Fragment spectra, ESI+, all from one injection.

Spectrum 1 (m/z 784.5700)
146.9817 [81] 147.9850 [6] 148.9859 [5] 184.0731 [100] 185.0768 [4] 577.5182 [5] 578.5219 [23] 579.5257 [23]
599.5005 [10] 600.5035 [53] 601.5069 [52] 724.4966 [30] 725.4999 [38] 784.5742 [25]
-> Ion formula probably C42H82NNaO8P+. The selected precursor is its M+2 isotope peak. Estimated probability 0.72. Retention time: 20.5 min.

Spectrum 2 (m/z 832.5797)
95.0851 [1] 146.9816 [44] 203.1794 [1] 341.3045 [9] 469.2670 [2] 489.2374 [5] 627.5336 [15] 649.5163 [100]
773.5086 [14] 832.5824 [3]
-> A weak lead: PC 38:4, C46H84NO8P, [M+Na]+. Estimated probability 0.50. Retention time: 20.8 min.
Annotated peaks: 146.9816: C2H5NaO4P+; 341.3045: C21H41O3+; 489.2374: C25H39NaO6P+; 773.5086: C43H75NaO8P+ loss of C3H9N; 832.5824: precursor

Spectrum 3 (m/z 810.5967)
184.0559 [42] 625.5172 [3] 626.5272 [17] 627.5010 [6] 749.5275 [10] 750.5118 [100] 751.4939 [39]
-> Ion formula probably C46H85NO8P+. Much of the strong signal is not assigned to this ion. Retention time: 20.8 min.

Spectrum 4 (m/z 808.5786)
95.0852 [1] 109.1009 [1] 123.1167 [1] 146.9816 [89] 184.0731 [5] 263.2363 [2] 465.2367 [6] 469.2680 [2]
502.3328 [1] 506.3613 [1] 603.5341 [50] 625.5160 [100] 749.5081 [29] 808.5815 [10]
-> Ion formula probably C44H84NNaO8P+. Class: Glycerophospholipids. Estimated probability 0.64. Retention time: 21.0 min.
Annotated peaks: 146.9816: C2H5NaO4P+; 465.2367: C23H39NaO6P+; 749.5081: C41H75NaO8P+ loss of C3H9N; 808.5815: precursor

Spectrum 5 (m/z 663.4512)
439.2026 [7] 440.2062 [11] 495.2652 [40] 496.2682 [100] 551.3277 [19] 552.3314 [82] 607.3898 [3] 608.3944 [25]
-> Likely Tris(2,4-di-tert-butylphenyl)phosphate, CC(C)(C)c1ccc(OP(=O)(Oc2ccc(C(C)(C)C)cc2C(C)(C)C)Oc2ccc(C(C)(C)C)cc2C(C)(C)C)c(C(C)(C)C)c1 (C42H63O4P, [M+H]+). Retention time: 21.0 min.

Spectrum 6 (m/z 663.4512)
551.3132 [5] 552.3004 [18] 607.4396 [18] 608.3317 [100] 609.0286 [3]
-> The ion is C42H64O4P+. A better scan would help confirm this. Much of the strong signal is not assigned to this ion. Retention time: 21.0 min.

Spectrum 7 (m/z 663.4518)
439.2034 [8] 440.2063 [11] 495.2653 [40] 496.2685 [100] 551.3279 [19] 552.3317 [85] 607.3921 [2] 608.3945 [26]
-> Likely Tris(2,4-di-tert-butylphenyl)phosphate, CC(C)(C)c1ccc(OP(=O)(Oc2ccc(C(C)(C)C)cc2C(C)(C)C)Oc2ccc(C(C)(C)C)cc2C(C)(C)C)c(C(C)(C)C)c1 (C42H63O4P, [M+H]+). Retention time: 21.1 min.

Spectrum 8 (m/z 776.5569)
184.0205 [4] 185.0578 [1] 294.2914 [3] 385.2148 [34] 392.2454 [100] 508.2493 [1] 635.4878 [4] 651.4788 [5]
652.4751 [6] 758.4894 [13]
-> The ion is C45H79NO7P+. Class: Glycerophospholipids. A better scan would help confirm this. Estimated probability 0.98. Retention time: 21.4 min.
Annotated peaks: 392.2454: C23H37O3P+•

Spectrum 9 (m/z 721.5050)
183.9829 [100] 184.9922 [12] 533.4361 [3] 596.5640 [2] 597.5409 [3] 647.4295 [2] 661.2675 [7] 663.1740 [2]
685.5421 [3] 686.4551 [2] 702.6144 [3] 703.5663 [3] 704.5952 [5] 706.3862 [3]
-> Ion formula probably C38H73O12+. A better scan would help confirm this. Much of the strong signal is not assigned to this ion. Retention time: 21.6 min.

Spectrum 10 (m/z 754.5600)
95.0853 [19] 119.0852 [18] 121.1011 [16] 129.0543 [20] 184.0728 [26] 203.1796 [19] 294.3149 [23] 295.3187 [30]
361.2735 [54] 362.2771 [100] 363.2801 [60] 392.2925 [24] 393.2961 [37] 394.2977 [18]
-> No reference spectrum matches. No confident formula. Small ions: 129.0543 C6H9O3+, 121.1011 C9H13+, 119.0852 C9H11+, 95.0853 C7H11+. Retention time: 21.8 min.

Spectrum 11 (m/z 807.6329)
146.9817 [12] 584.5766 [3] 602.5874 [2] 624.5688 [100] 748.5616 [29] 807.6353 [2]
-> A weak lead: SM 40:2;O2, C45H89N2O6P, [M+Na]+. Estimated probability 0.51. Retention time: 22.2 min.
Annotated peaks: 146.9817: C2H5NaO4P+; 748.5616: C42H80NNaO6P+ loss of C3H9N; 807.6353: precursor

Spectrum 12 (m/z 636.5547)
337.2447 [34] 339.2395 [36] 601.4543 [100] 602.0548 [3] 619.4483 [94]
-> The ion is C39H74NO5+. A better scan would help confirm this. Much of the strong signal is not assigned to this ion. Retention time: 22.4 min.

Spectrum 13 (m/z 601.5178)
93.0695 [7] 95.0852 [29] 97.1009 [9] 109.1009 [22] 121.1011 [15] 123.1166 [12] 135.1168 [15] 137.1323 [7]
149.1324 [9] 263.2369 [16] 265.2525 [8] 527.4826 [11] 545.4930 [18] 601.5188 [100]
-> Ion formula probably C39H69O4+. Estimated probability 0.85. Retention time: 22.4 min.
Annotated peaks: 93.0695: C7H9+; 95.0852: C7H11+; 97.1009: C7H13+; 109.1009: C8H13+; 121.1011: C9H13+; 123.1166: C9H15+; 135.1168: C10H15+; 137.1323: C10H17+; 149.1324: C11H17+; 263.2369: C18H31O+; 265.2525: C18H33O+; 527.4826: C36H63O2+ loss of C3H6O2; 545.4930: C36H65O3+ loss of C3H4O; 601.5188: precursor

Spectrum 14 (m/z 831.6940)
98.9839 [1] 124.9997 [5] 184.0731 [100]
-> Ion C47H96N2O7P+, likely [M+H]+ of C47H95N2O7P; structure open. Estimated probability 0.82. Retention time: 22.5 min.
Annotated peaks: 124.9997: C2H6O4P+; 184.0731: C5H15NO4P+

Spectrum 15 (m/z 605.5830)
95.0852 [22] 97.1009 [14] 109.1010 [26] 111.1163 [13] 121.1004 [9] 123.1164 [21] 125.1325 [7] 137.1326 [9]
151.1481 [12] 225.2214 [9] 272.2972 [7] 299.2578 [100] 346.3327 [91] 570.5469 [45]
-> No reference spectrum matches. No confident formula. Losses from the precursor: H2O + NH3 to 570.5469. Small ions: 151.1481 C11H19+, 137.1326 C10H17+, 125.1325 C9H17+, 123.1164 C9H15+, 121.1004 C9H13+, 111.1163 C8H15+, 109.1010 C8H13+, 97.1009 C7H13+, 95.0852 C7H11+. Retention time: 22.6 min.

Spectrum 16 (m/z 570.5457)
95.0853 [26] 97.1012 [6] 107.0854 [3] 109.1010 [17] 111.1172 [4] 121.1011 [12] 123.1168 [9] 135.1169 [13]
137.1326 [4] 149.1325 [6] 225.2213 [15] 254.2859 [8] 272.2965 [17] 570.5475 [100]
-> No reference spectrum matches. No confident formula. Small ions: 149.1325 C11H17+, 137.1326 C10H17+, 135.1169 C10H15+, 123.1168 C9H15+, 121.1011 C9H13+, 111.1172 C8H15+, 109.1010 C8H13+, 107.0854 C8H11+, 97.1012 C7H13+, 95.0853 C7H11+. Retention time: 22.6 min.

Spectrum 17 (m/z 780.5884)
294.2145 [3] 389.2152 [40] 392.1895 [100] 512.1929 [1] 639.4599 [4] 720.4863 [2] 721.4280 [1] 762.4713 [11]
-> The ion is C45H83NO7P+. Class: Glycerophospholipids. A better scan would help confirm this. Estimated probability 0.98. Retention time: 22.7 min.

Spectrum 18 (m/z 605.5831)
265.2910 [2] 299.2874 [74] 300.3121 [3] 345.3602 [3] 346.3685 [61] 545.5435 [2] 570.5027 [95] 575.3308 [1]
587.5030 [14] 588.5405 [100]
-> Likely inorganic or metal-containing ion. A better scan would help confirm this. Estimated probability 0.78. Retention time: 22.7 min.

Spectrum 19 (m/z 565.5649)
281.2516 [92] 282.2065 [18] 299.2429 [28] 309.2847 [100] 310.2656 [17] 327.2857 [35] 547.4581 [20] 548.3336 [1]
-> The ion is C36H73N2O2+. A better scan would help confirm this. Much of the strong signal is not assigned to this ion. Retention time: 22.8 min.

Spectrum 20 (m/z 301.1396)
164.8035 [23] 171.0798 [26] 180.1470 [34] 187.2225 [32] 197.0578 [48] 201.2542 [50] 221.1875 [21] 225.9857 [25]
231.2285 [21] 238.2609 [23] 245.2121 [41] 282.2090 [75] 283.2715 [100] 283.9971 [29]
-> Ion formula probably C16H22NaO4+. A better scan would help confirm this. Retention time: 22.8 min.

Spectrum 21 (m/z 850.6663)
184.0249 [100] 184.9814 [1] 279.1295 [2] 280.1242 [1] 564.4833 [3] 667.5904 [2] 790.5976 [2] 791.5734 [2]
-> Ion formula probably C50H93NO7P+. A better scan would help confirm this. Retention time: 22.9 min.

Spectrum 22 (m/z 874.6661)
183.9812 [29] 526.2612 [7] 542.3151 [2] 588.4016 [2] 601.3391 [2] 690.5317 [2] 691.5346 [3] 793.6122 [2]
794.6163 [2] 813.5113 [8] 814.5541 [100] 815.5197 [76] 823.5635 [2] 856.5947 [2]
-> Ion formula probably C52H93NO7P+. A better scan would help confirm this. Much of the strong signal is not assigned to this ion. Retention time: 22.9 min.

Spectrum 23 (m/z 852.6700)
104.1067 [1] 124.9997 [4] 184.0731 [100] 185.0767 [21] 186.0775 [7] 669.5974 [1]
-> A weak lead: PC O-42:5, C50H92NO7P, [M+H]+. The selected precursor is its M+2 isotope peak. Estimated probability 0.65. Retention time: 22.9 min.

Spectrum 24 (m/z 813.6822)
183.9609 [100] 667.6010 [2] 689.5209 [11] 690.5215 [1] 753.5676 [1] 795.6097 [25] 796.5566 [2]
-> Ion formula probably C47H94N2O6P+. A better scan would help confirm this. Much of the strong signal is not assigned to this ion. Retention time: 23.0 min.

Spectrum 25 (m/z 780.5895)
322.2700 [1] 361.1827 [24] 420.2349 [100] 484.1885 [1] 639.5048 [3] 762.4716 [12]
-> Ion formula probably C45H83NO7P+. A better scan would help confirm this. Retention time: 23.0 min.

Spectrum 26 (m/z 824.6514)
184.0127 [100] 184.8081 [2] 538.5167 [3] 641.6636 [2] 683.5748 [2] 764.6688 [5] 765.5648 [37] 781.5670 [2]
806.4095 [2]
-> Ion formula probably C48H91NO7P+. A better scan would help confirm this. Estimated probability 0.70. Retention time: 23.1 min.

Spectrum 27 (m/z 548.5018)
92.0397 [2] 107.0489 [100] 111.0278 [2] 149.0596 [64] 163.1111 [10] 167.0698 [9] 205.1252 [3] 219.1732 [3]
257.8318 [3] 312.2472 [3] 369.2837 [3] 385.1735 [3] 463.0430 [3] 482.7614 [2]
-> [M+NH4]+ of C35H62O3; probably Irganox 1076, CCCCCCCCCCCCCCCCCCOC(=O)CCc1cc(C(C)(C)C)c(O)c(C(C)(C)C)c1 or a near isomer. Class: Fatty Acyls. Estimated probability 0.81. Retention time: 23.2 min.
Annotated peaks: 107.0489: C7H7O+; 149.0596: C9H9O2+; 163.1111: C11H15O+; 167.0698: C9H11O3+
Possible structures for C35H62O3 [M+NH4]+ (probability): 81% Irganox 1076, CCCCCCCCCCCCCCCCCCOC(=O)CCc1cc(C(C)(C)C)c(O)c(C(C)(C)C)c1; 19% not listed

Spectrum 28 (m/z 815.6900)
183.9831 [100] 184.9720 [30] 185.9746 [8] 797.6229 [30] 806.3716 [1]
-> Ion formula probably C47H94N2O6P+. The selected precursor is its M+2 isotope peak. Retention time: 23.3 min.

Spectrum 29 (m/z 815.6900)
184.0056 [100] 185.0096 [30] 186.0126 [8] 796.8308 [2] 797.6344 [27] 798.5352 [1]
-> Ion formula probably C47H94N2O6P+. The selected precursor is its M+2 isotope peak. Retention time: 23.4 min.

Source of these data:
Organism or sample type: Homo sapiens
Instrument: LTQ Velos ETD
Clinical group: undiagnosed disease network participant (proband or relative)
Material: blood plasma
Method: LC-MS/MS lipidomics, positive mode
Title: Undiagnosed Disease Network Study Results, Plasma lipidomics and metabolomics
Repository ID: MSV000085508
